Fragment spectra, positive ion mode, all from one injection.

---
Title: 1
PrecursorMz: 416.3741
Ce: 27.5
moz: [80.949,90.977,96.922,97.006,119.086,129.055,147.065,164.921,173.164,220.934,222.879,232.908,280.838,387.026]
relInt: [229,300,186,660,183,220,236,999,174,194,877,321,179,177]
Tentative composition C24H50NO4+. A better scan would help confirm this. Some main peaks are unassigned, so the spectrum may be mixed. tR 6.7 min.

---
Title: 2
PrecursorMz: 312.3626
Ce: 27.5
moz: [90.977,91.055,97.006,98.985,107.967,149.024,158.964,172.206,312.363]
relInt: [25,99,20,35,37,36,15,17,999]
Fragments with one fitting formula: 172.206 C11H26N+, 91.055 C7H7+. The spectrum may be mixed. tR 6.7 min.

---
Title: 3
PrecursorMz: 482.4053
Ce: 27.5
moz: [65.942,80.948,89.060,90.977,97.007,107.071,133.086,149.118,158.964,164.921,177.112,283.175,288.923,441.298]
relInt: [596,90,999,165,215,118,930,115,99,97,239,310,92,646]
Ion C25H56NO7+, likely [M+NH4]+ of C25H52O7; structure open. Likely class: Organooxygen compounds. A better scan would help confirm this. Confidence 0.84. tR 6.7 min.
Assigned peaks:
- 283.175 C12H27O7+ (loss of C13H29N)
- 149.118 C7H17O3+
- 107.071 C4H11O3+
Possible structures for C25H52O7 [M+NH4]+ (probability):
- CCCCCCCCCCCCCOCCOCCOCCOCCOCCOCCO: 22%
- CCCCCCCCCCCC(C)OCCOCCOCCOCCOCCOCCO (in silico): 6%
- something else: 72%

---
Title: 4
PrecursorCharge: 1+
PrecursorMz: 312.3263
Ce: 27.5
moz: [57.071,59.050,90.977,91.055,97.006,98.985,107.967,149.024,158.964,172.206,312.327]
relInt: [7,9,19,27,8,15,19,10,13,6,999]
Tentative composition C20H42NO+. A better scan would help confirm this. tR 6.8 min.

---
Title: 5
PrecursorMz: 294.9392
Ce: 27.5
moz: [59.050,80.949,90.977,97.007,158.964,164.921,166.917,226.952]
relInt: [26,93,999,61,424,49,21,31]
Likely inorganic or metal-containing ion. Confidence 0.80. tR 6.8 min.

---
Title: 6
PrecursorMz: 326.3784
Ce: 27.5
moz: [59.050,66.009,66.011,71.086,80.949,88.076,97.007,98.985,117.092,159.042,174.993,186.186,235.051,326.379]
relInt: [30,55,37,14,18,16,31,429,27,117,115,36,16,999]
Tentative composition C22H48N+. This spectrum alone may not be enough to confirm it. tR 6.8 min.

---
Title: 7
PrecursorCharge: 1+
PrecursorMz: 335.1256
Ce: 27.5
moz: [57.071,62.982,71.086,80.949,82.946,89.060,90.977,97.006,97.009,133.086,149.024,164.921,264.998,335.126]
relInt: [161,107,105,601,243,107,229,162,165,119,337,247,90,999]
Ion formula C19H20NaO4+; adduct and structure open. This ion alone may not settle the call. tR 6.8 min.

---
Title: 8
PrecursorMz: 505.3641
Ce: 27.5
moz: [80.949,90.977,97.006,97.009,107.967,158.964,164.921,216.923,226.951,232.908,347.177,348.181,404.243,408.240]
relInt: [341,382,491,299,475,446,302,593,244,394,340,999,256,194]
Not annotated. tR 6.8 min.

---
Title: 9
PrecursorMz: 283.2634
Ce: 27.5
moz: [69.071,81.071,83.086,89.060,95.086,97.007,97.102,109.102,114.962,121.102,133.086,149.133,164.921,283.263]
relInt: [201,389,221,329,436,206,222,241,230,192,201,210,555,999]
Ion C18H35O2+, likely [M+H]+ of C18H34O2; structure open. Confidence 0.75. tR 6.8 min.
Assigned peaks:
- 283.263 precursor
- 149.133 C11H17+ (loss of C7H18O2)
- 121.102 C9H13+ (loss of C9H22O2)
- 109.102 C8H13+ (loss of C10H22O2)
- 97.102 C7H13+ (loss of C11H22O2)
- 95.086 C7H11+ (loss of C11H24O2)
- 83.086 C6H11+
- 81.071 C6H9+
- 69.071 C5H9+

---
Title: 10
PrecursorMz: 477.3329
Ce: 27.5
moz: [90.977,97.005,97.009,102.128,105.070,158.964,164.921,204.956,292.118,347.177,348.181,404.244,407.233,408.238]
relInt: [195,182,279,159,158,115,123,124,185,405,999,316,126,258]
Tentative composition C28H47NO3P+. What was isolated is the M+1 isotope of that ion. tR 6.8 min.

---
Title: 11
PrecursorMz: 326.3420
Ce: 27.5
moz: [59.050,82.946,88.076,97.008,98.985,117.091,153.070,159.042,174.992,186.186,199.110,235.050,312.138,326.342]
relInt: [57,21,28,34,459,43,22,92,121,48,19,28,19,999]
Fragments with one fitting formula: 117.091 C6H13O2+, 88.076 C4H10NO+, 59.050 C3H7O+. The spectrum may be mixed. tR 6.8 min.

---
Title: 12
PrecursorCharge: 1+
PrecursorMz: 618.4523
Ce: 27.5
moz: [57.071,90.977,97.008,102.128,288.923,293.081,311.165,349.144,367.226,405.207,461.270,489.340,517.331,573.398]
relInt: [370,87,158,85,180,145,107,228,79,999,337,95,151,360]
Candidate ion formulas, none certain: C40H60NO4+ 0.52. Under C40H60NO4+: fragment formulas: 573.398 C38H53O4+, 489.340 C33H45O3+, 461.270 C30H37O4+, 405.207 C26H29O4+, 349.144 C22H21O4+, 311.165 C20H23O3+, 293.081 C18H13O4+, 102.128 C6H16N+, 57.071 C4H9+. Precursor loses C2H7N to 573.398. tR 6.9 min.

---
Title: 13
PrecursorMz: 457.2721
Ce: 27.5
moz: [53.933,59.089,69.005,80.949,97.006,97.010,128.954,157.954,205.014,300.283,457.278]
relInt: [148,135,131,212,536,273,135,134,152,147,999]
Ion formula C26H42KO4+; adduct and structure open. This ion alone may not settle the call. The spectrum may be mixed. tR 6.9 min.

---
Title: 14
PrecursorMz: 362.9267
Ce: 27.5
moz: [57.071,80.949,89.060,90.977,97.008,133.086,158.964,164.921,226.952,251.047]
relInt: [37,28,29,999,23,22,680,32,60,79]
Likely salt cluster ion: C5H5O10Na6+. Confidence 0.94. tR 6.9 min.

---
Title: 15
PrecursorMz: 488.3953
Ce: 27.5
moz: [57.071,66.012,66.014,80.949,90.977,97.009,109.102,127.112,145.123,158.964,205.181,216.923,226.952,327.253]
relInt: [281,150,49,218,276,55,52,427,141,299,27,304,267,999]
Tentative composition C27H54NO6+. tR 6.9 min.
Assigned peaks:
- 327.253 C19H35O4+ (loss of C8H19NO2)
- 145.123 C8H17O2+
- 127.112 C8H15O+
- 109.102 C8H13+
- 57.071 C4H9+

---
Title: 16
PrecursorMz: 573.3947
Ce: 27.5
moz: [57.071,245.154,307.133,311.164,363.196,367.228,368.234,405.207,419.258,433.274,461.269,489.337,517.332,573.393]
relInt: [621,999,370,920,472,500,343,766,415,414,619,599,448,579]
Candidate ion formulas, none certain: C38H53O4+ 0.70; C31H58O7P+ 0.09. If right, neutral C38H52O4, [M+H]+. Under C38H53O4+: main product ions: 517.332 C34H45O4+, 489.337 C33H45O3+, 461.269 C30H37O4+, 433.274 C29H37O3+, 419.258 C28H35O3+, 405.207 C26H29O4+, 367.228 C24H31O3+, 363.196 C24H27O3+, 311.164 C20H23O3+, 307.133 C20H19O3+, 245.154 C16H21O2+, 57.071 C4H9+. Precursor loses C4H8 to 517.332. tR 6.9 min.

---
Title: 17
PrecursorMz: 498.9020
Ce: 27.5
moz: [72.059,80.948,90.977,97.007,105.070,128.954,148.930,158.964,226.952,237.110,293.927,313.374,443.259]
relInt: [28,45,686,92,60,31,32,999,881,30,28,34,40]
Likely salt cluster ion: C7H3O10F6Na6+. Confidence 0.96. tR 6.9 min.

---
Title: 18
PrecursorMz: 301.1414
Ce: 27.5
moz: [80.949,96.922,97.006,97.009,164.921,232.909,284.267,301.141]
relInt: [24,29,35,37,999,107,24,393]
Ion formula C16H22NaO4+; adduct and structure open. This ion alone may not settle the call. Some main peaks are unassigned, so the spectrum may be mixed. tR 6.9 min.

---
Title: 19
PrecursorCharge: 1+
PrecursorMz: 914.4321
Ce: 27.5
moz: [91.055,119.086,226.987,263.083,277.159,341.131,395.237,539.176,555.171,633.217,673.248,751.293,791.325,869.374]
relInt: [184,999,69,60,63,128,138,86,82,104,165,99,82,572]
Precursor loses C2H7N to 869.374. Fragments with one fitting formula: 119.086 C9H11+, 91.055 C7H7+. tR 6.9 min.

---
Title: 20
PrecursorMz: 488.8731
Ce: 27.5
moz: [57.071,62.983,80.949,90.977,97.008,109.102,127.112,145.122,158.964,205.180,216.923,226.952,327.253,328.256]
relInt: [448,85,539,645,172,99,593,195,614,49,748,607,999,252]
Likely inorganic or metal-containing ion. Confidence 0.80. The spectrum may be mixed. tR 7.0 min.

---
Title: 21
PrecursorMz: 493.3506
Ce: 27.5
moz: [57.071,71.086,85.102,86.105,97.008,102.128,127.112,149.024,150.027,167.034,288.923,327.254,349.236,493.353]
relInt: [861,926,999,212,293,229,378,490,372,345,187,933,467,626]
Ion C27H50NaO6+, likely [M+Na]+ of C27H50O6; structure open. Confidence 0.92. The spectrum may be mixed. tR 7.0 min.
Assigned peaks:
- 493.353 precursor
- 349.236 C19H34NaO4+ (loss of C8H16O2)
- 327.254 C19H35O4+ (loss of C8H15NaO2)
- 167.034 C8H7O4+
- 149.024 C8H5O3+
- 127.112 C8H15O+
- 85.102 C6H13+
- 71.086 C5H11+
- 57.071 C4H9+

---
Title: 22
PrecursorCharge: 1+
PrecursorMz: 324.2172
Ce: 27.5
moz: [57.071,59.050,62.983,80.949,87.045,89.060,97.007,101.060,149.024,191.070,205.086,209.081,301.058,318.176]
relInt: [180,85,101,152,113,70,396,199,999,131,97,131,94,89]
Ion C18H30NO4+, likely [M+NH4]+ of C18H26O4; structure open. Likely class: Benzene and substituted derivatives. Confidence 0.72. tR 7.0 min.
Assigned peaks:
- 209.081 C11H13O4+ (loss of C7H17N)
- 149.024 C8H5O3+ (loss of C10H25NO)
- 101.060 C5H9O2+
- 87.045 C4H7O2+
- 59.050 C3H7O+
- 57.071 C4H9+
Possible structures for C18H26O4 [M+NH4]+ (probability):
- 2-O-heptyl 1-O-propyl benzene-1,2-dicarboxylate, CCCCCCCOC(=O)c1ccccc1C(=O)OCCC: 16%
- CCCOC(=O)c1ccccc1C(=O)OC(C(C)C)C(C)C: 6%
- 4-O-heptyl 1-O-propyl benzene-1,4-dicarboxylate, CCCCCCCOC(=O)c1ccc(C(=O)OCCC)cc1: 5%
- 3-O-heptyl 1-O-propyl benzene-1,3-dicarboxylate, CCCCCCCOC(=O)c1cccc(C(=O)OCCC)c1: 3%
- something else: 70%

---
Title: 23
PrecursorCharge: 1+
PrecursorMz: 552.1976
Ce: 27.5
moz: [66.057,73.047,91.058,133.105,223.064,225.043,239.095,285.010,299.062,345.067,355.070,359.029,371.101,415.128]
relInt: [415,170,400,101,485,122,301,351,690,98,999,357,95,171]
Likely siloxane background ion. Confidence 0.95. tR 7.0 min.

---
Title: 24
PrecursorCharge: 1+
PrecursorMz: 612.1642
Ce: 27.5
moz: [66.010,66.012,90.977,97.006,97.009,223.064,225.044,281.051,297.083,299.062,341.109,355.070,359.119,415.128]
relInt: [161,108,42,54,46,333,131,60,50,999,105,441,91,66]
Likely siloxane background ion. Confidence 0.95. tR 7.0 min.

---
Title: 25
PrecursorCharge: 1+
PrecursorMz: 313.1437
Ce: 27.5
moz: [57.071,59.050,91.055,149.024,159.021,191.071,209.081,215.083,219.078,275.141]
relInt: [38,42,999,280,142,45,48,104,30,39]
[M+H]+ of C19H20O4; probably Benzyl butyl phthalate, CCCCOC(=O)c1ccccc1C(=O)OCc1ccccc1 or a near isomer. Confidence 0.83. tR 7.0 min.
Assigned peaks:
- 209.081 C11H13O4+ (loss of C8H8)
- 191.071 C11H11O3+ (loss of C8H10O)
- 149.024 C8H5O3+ (loss of C11H16O)
- 91.055 C7H7+
- 59.050 C3H7O+
Possible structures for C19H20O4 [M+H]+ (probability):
- Benzyl butyl phthalate, CCCCOC(=O)c1ccccc1C(=O)OCc1ccccc1: 83%
- something else: 17%

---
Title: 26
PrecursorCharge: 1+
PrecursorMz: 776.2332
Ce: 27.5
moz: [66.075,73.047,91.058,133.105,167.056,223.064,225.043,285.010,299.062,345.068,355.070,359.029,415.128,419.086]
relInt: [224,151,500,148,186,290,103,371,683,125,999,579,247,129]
Likely siloxane background ion. Confidence 0.95. tR 7.0 min.

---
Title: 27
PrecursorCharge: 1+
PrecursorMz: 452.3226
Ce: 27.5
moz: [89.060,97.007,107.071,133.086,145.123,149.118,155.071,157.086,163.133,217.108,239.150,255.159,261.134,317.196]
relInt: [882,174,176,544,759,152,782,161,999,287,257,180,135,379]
[M+NH4]+ of C22H42O8, probably Bis[2-(2-butoxyethoxy)ethyl] hexandioate, CCCCOCCOCCOC(=O)CCCCC(=O)OCCOCCOCCCC. Confidence 0.72. tR 7.0 min.
Assigned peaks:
- 239.150 C10H23O6+
- 217.108 C10H17O5+
- 163.133 C8H19O3+
- 157.086 C8H13O3+
- 155.071 C8H11O3+
- 149.118 C7H17O3+
- 145.123 C8H17O2+
- 133.086 C6H13O3+
- 107.071 C4H11O3+
- 89.060 C4H9O2+
Possible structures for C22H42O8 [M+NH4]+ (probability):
- Bis[2-(2-butoxyethoxy)ethyl] hexandioate, CCCCOCCOCCOC(=O)CCCCC(=O)OCCOCCOCCCC: 72%
- something else: 28%

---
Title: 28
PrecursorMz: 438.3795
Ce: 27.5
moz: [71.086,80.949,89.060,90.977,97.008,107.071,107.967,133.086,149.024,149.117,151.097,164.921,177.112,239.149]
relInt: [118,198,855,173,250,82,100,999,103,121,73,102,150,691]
Ion C23H52NO6+, likely [M+NH4]+ of C23H48O6; structure open. Confidence 0.89. tR 7.1 min.
Assigned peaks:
- 239.149 C10H23O6+ (loss of C13H29N)
- 151.097 C6H15O4+
- 149.117 C7H17O3+
- 107.071 C4H11O3+
- 71.086 C5H11+
Possible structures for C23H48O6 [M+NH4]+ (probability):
- 2-[2-[2-[2-(2-tridecoxyethoxy)ethoxy]ethoxy]ethoxy]ethanol, CCCCCCCCCCCCCOCCOCCOCCOCCOCCO: 30%
- CCCCCCCCCCCC(C)OCCOCCOCCOCCOCCO (in silico): 7%
- something else: 63%

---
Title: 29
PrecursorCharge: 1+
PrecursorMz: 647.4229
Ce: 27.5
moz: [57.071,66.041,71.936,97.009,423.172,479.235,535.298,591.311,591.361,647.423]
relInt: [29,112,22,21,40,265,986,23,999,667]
Candidate ion formulas, none certain: C30H63O14+ 0.74; C43H55N2O3+ 0.11. If right, neutral C30H62O14, [M+H]+. Under C30H63O14+: main product ions: 591.361 C26H55O14+, 535.298 C22H47O14+, 479.235 C18H39O14+. Precursor loses C4H8 to 591.361. tR 7.1 min.

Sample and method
Species: Homo sapiens
Acquired on: Thermo Q Exactive Orbitrap
Extract: hexane phase
Time: day 12
Method: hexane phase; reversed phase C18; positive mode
Treatment: adipogenic differentiation cocktail
Strain: TERT-hWA
Material: Adipocyte spheroids
Project: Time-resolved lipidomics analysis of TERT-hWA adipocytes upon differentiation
